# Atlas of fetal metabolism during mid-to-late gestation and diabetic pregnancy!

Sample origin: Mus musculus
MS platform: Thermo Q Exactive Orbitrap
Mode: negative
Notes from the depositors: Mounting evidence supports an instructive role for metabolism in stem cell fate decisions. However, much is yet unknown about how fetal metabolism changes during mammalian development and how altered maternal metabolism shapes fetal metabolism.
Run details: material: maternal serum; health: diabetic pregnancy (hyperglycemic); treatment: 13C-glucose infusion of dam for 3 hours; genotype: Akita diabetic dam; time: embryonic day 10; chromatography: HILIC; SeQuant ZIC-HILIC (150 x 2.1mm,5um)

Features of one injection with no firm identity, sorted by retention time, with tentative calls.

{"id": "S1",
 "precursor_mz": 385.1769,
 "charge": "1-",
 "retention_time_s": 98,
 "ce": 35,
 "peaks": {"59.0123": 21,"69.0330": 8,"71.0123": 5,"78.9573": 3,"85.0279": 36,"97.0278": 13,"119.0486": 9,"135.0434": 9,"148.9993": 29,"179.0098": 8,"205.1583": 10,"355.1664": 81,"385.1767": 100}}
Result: Reads as metal adduct ion. Confidence 0.50.

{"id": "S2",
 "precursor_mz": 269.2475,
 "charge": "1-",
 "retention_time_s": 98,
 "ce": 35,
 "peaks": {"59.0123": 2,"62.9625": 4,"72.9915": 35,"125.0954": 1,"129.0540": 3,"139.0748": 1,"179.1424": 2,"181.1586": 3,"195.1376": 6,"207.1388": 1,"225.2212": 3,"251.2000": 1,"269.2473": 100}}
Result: Composition C17H33O2-; not identified further. A better scan would help confirm this. The spectrum may be mixed.

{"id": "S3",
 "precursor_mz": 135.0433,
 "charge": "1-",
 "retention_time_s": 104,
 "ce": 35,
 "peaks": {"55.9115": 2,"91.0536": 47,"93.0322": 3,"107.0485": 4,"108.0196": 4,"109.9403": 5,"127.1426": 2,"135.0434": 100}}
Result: Mass differences fit CO2 to 91.0536. By mass alone: 108.0196 C4H2N3O-. No formula scored well. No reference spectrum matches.

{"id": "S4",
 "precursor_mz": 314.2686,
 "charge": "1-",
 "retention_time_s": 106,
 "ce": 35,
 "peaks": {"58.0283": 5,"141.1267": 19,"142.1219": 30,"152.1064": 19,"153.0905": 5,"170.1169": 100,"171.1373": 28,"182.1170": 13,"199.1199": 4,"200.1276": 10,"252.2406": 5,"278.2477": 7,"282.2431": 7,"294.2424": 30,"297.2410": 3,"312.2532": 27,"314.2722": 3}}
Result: Composition C18H36NO3-; not identified further. Some main peaks are unassigned, so the spectrum may be mixed.

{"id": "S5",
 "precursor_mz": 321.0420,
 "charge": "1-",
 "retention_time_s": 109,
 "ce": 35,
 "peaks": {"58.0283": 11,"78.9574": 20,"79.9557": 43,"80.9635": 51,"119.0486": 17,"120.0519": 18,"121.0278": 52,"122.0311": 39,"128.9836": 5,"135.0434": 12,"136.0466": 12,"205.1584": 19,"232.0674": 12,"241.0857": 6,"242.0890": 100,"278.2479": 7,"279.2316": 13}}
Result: Ion formula probably C15H13O6S-. A better scan would help confirm this. Some main peaks are unassigned, so the spectrum may be mixed.

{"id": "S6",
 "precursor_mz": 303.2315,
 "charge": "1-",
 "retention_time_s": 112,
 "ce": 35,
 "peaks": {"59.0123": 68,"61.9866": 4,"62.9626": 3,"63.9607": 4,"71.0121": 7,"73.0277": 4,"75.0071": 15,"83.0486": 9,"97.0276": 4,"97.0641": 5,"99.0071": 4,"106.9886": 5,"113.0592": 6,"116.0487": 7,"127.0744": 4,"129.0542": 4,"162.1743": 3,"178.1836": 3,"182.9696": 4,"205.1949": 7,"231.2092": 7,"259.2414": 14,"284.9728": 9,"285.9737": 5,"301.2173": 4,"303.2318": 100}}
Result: Ion C20H31O2-, likely [M-H]- of C20H32O2; structure open.

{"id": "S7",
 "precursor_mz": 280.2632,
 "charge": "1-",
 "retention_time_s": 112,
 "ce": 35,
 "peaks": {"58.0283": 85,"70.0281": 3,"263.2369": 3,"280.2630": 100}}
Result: Composition C18H34NO-; not identified further.

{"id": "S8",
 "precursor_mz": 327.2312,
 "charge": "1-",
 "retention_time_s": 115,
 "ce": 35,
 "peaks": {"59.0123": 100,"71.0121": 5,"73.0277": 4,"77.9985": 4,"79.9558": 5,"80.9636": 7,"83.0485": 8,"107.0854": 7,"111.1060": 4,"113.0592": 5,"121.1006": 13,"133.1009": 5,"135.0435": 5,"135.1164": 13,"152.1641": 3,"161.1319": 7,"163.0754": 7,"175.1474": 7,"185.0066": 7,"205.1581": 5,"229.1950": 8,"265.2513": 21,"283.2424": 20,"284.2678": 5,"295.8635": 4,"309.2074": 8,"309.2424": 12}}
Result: A weak lead: FA 22:6, C22H32O2, [M-H]-. Some main peaks are unassigned, so the spectrum may be mixed.
